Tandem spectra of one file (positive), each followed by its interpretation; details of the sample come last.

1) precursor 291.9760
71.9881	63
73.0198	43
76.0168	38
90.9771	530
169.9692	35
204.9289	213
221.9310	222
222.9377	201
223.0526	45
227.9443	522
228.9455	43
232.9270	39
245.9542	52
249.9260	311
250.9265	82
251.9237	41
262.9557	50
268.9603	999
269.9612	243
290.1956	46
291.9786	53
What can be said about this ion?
Reads as inorganic or metal-containing ion. Confidence 0.65. Eluted at 0.7 min.

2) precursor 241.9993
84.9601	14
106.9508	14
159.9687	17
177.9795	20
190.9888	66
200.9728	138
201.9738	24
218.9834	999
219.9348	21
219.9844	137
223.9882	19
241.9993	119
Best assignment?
Reads as inorganic or metal-containing ion. Confidence 0.80. Eluted at 0.7 min.

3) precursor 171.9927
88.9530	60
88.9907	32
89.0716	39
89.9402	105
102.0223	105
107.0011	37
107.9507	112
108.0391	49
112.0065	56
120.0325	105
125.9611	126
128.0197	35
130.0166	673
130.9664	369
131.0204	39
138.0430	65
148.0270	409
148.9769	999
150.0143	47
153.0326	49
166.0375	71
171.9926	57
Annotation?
Reads as inorganic or metal-containing ion. This scan alone may not settle the call. Confidence 0.78. Eluted at 0.7 min.

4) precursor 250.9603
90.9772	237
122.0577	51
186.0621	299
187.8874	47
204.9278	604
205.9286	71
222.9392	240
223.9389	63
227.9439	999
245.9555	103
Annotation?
Reads as inorganic or metal-containing ion. Confidence 0.80. Eluted at 0.7 min.

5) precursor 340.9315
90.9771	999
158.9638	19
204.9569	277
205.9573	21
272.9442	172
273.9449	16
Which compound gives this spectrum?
Reads as inorganic or metal-containing ion. Confidence 0.80. Eluted at 0.7 min.

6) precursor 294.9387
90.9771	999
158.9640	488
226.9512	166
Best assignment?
Reads as inorganic or metal-containing ion. Confidence 0.80. Eluted at 0.8 min.

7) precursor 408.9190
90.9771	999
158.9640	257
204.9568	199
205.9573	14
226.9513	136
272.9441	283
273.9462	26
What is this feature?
Reads as inorganic or metal-containing ion. Confidence 0.80. Eluted at 0.8 min.

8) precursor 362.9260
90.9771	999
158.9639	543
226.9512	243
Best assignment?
Reads as inorganic or metal-containing ion. Confidence 0.80. Eluted at 0.8 min.

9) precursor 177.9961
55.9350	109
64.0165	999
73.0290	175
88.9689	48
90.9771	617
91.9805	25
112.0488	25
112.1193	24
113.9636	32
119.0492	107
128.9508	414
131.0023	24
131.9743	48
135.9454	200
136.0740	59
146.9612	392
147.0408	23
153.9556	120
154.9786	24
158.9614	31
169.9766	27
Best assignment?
Reads as inorganic or metal-containing ion. Confidence 0.65. Eluted at 0.8 min.

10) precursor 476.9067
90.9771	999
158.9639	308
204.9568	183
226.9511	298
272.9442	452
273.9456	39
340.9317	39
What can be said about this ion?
Reads as inorganic or metal-containing ion. Confidence 0.80. Eluted at 0.8 min.

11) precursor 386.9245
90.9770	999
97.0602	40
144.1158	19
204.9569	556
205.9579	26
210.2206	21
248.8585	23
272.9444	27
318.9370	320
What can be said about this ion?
Reads as inorganic or metal-containing ion. Confidence 0.80. Eluted at 0.8 min.

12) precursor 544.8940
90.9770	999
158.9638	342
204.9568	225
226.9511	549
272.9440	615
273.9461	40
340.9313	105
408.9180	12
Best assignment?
Reads as inorganic or metal-containing ion. Confidence 0.80. Eluted at 0.8 min.

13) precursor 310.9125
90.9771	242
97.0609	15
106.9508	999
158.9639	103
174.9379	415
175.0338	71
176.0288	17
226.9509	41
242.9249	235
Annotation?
Reads as inorganic or metal-containing ion. Confidence 0.80. Eluted at 0.8 min.

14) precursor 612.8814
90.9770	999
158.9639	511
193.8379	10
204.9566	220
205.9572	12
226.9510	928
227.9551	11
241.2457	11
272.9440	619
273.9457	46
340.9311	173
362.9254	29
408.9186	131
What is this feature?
Reads as inorganic or metal-containing ion. Confidence 0.80. Eluted at 0.8 min.

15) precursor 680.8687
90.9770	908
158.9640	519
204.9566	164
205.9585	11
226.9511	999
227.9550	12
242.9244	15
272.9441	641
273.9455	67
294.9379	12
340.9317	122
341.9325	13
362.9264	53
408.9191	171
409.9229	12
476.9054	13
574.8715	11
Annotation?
Reads as inorganic or metal-containing ion. Confidence 0.80. Eluted at 0.8 min.

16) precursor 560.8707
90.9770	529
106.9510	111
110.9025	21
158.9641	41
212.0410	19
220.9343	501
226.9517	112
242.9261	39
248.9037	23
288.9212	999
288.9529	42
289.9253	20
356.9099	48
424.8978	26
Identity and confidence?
Reads as inorganic or metal-containing ion. Confidence 0.80. Eluted at 0.8 min.

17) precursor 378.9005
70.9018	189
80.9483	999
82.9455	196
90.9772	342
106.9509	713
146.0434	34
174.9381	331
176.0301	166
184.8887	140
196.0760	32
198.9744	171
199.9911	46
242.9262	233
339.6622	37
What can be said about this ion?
Reads as inorganic or metal-containing ion. Confidence 0.80. Eluted at 0.8 min.

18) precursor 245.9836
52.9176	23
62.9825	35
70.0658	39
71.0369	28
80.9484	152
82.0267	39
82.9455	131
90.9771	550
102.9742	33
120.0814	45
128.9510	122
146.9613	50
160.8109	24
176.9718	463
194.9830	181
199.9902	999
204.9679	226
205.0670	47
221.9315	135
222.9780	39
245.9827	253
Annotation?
Reads as inorganic or metal-containing ion. Confidence 0.65. Eluted at 0.8 min.

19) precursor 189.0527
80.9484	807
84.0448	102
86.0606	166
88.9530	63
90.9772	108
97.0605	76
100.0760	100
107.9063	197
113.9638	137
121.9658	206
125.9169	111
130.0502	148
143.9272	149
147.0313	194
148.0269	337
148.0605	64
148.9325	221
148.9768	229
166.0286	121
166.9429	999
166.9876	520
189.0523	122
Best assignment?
Low-mass fragments fit 130.0502 C5H8NO3+, 100.0760 C5H10NO+, 86.0606 C4H8NO+, 84.0448 C4H6NO+. Eluted at 0.8 min.

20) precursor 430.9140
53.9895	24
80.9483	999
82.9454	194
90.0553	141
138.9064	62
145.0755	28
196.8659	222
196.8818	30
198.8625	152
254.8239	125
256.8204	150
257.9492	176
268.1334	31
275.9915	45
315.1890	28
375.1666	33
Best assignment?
Reads as inorganic or metal-containing ion. Confidence 0.80. Eluted at 0.8 min.

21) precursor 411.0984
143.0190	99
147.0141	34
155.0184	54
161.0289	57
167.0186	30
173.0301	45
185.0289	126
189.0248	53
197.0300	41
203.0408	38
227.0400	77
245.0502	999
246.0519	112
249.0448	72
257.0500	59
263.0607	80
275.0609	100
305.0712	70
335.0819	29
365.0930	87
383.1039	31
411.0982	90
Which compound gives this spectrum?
Ranked ion formulas (unconfirmed): C12H19N4O12+, score 0.11. Eluted at 0.8 min.

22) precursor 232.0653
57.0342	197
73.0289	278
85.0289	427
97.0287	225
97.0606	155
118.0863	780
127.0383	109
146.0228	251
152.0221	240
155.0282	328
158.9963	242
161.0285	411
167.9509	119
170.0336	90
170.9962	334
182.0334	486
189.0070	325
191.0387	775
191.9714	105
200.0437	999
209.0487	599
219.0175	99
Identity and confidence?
Low-mass fragments fit 118.0863 C5H12NO2+, 97.0287 C5H5O2+, 85.0289 C4H5O2+, 73.0289 C3H5O2+, 57.0342 C3H5O+. Eluted at 0.8 min.

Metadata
The study covers: Maribacter ulvicola strain DSM 15366, Algoriphagus sp. PR1, Zobellia uliginosa, Labrenzia sp. 011
Medium: marine broth
Extract: SPE with methanol steps (20, 50, 100%)
Data set: SPE extracts of four marine bacteria cultured in marine broth
